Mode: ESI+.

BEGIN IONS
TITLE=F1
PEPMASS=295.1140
119.0161 999
122.0594 608 C7H8NO+ (C3H11NO7 lost)
150.0553 355 C8H8NO2+ (C2H11NO6 lost)
152.0350 413 C7H6NO3+ (C3H13NO5 lost)
154.0498 562 C7H8NO3+ (C3H11NO5 lost)
166.0507 416 C8H8NO3+ (C2H11NO5 lost)
170.0812 916 C8H12NO3+ (C2H7NO5 lost)
194.0446 708 C9H8NO4+ (CH11NO4 lost)
211.0719 785 C9H11N2O4+ (CH8O4 lost)
230.1379 517
END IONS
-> Likely formula C10H18N2O8 ([M+H]+, ion C10H19N2O8+). (p = 0.95). tR 0.3 min.
Possible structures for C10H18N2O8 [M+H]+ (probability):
NC(=O)CC(NC(C=O)C(O)C(O)C(O)CO)C(=O)O (in silico) 0.15
Fructose-asparagine, NC(=O)CC(NCC(=O)C(O)C(O)C(O)CO)C(=O)O 0.12
NC(=O)CC(NCC1(O)OCC(O)C(O)C1O)C(=O)O 0.05
not listed 0.68

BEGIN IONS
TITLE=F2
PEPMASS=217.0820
84.0451 999 C4H6NO+ (C4H7NO4 lost)
85.0471 67
102.0545 79 C4H8NO2+ (C4H5NO3 lost)
125.0706 167 C6H9N2O+ (C2H4O4 lost)
126.0533 55
130.0496 356 C5H8NO3+ (C3H5NO2 lost)
140.0728 90
154.0495 375 C7H8NO3+ (CH5NO2 lost)
171.0761 184 C7H11N2O3+ (CH2O2 lost)
215.1386 99
END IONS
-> Likely formula C8H12N2O5 ([M+H]+, ion C8H13N2O5+). Class: Carboxylic acids and derivatives. (p = 0.88). tR 0.3 min.
Possible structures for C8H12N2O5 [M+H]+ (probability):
C=C(NC(=O)CCC(N)C(=O)O)C(=O)O (in silico) 0.09
NC(CCC1=NC(C(=O)O)CO1)C(=O)O 0.04
not listed 0.87

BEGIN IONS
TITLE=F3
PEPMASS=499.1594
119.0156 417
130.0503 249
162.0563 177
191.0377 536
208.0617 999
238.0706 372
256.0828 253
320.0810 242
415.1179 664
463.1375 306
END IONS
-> Precursor loses 2 H2O to 463.1375. By mass alone: 130.0503 C5H8NO3+. tR 0.6 min.

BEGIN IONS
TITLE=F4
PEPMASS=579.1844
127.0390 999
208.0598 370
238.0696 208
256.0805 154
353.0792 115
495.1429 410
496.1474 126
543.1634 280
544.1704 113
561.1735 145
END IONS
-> Precursor loses H2O to 561.1735, 2 H2O to 543.1634. By mass alone: 127.0390 C6H7O3+. tR 0.6 min.

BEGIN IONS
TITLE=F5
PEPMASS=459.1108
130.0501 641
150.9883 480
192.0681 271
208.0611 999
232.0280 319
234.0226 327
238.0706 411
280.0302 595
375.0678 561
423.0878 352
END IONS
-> By mass alone: 130.0501 C5H8NO3+. tR 0.7 min.

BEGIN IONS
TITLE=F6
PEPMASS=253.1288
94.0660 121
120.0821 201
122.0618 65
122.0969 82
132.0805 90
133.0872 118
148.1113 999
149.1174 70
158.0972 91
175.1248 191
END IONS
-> By mass alone: 122.0969 C8H12N+. tR 0.8 min.

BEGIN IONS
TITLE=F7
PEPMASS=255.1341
84.0821 102
94.0637 85
120.0819 104
132.0837 56
133.0896 94
146.0960 140 C10H12N+ (C2H7NO4 lost)
148.1122 999 C10H14N+ (C2H5NO4 lost)
149.1144 114
158.0997 62
175.1220 223
END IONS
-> Ion formula probably C12H19N2O4+. This ion alone may not settle the call. (p = 0.63). tR 0.8 min.

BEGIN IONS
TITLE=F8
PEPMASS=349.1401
130.0642 315 C9H8N+
144.0808 402 C10H10N+
146.0605 999 C9H8NO+
156.0821 336
168.0794 230
170.0612 178
188.0711 700 C11H10NO2+ (C6H11NO4 lost)
229.0985 218
230.0807 131 C13H12NO3+ (C4H9NO3 lost)
332.1136 217 C17H18NO6+ (NH3 lost)
END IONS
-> Likely formula C17H20N2O6 ([M+H]+, ion C17H21N2O6+). (p = 0.79). tR 0.9 min.

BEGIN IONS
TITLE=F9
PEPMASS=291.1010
73.0119 97
84.0452 392 C4H6NO+
99.0266 96 C5H7S+ (C6H12N2O5 lost)
116.0527 61 C5H10NS+ (C6H9NO5 lost)
130.0495 123 C5H8NO3+ (C6H11NO2S lost)
145.0317 999 C6H9O2S+ (C5H10N2O3 lost)
146.0350 69
147.0284 40 C5H7O5+ (C6H12N2S lost)
162.0581 81 C6H12NO2S+ (C5H7NO3 lost)
END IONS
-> [M+H]+ of C11H18N2O5S; best candidate, uncertain: CC=CSCC(NC(=O)CCC(N)C(=O)O)C(=O)O. Class: Carboxylic acids and derivatives. (p = 0.64). tR 1.1 min.
Possible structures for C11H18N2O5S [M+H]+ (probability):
CC=CSCC(NC(=O)CCC(N)C(=O)O)C(=O)O 0.64
not listed 0.36

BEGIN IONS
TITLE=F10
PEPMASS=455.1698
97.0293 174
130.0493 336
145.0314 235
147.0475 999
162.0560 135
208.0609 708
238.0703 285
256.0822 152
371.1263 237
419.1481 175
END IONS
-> Precursor loses 2 H2O to 419.1481. tR 1.4 min.

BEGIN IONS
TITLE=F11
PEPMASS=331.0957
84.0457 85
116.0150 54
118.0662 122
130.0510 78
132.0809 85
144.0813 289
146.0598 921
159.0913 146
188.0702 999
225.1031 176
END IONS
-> Tentative formulas, best first: C15H16N4O3P+ 0.10. By mass alone: 146.0598 C9H8NO+, 144.0813 C10H10N+, 132.0809 C9H10N+. tR 2.7 min.

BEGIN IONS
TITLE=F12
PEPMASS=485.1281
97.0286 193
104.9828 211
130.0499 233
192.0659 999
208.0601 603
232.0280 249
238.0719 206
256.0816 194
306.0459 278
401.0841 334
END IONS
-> By mass alone: 130.0499 C5H8NO3+, 97.0286 C5H5O2+. tR 3.3 min.

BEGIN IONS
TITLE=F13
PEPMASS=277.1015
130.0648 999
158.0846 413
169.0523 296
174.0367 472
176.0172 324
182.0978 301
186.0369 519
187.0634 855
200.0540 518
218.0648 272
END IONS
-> Tentative formulas, best first: C14H17N2O2S+ 0.32. Precursor loses C3H9NO2 to 186.0369. By mass alone: 130.0648 C9H8N+. tR 3.9 min.

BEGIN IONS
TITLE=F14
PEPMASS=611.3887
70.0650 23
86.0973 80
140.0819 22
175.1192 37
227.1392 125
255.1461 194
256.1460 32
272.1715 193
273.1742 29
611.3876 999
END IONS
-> By mass alone: 140.0819 C6H10N3O+, 70.0650 C4H8N+. tR 3.9 min.

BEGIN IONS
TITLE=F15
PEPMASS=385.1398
120.0814 272 C8H10N+
146.0591 62
147.0679 91
148.0751 141 C9H10NO+
192.0661 999 C10H10NO3+ (C10H11NO3 lost)
193.0696 114
END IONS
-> Ion formula probably C20H21N2O6+. Class: Carboxylic acids and derivatives. (p = 0.60). tR 4.0 min.

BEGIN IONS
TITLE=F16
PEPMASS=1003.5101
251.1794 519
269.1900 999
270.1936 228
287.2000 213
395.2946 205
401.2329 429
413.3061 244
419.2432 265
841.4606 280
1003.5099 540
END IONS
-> Unassigned. tR 4.1 min.

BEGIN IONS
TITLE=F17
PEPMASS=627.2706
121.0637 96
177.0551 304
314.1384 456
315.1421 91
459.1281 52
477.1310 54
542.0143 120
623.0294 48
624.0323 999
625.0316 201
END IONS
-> The ion is C36H39N2O8+. This ion alone may not settle the call. Much of the strong signal is not assigned to this ion. tR 4.5 min.

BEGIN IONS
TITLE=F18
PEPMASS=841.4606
147.0651 172 C6H11O4+
225.0751 152 C11H13O5+
251.1810 173
269.1898 288 C19H25O+
281.2242 174
377.2878 148
395.2947 809 C27H39O2+
396.2968 225
413.3054 999 C27H41O3+
414.3076 259
END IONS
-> Ion formula probably C43H69O16+. Class: Steroids and steroid derivatives. (p = 0.88). tR 5.9 min.

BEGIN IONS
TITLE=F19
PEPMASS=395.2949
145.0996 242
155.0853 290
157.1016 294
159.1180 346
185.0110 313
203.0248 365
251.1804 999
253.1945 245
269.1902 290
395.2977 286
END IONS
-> Likely formula C27H38O2 ([M+H]+, ion C27H39O2+). tR 6.3 min.

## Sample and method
Source given for the study: food metagenome
MS platform: maXis
Preparation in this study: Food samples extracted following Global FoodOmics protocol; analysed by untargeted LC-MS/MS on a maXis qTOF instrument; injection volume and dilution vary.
Sample metadata: method: dilution 10x; material: onion powder
Study: GFOP - subsets - Qemistree
Accession: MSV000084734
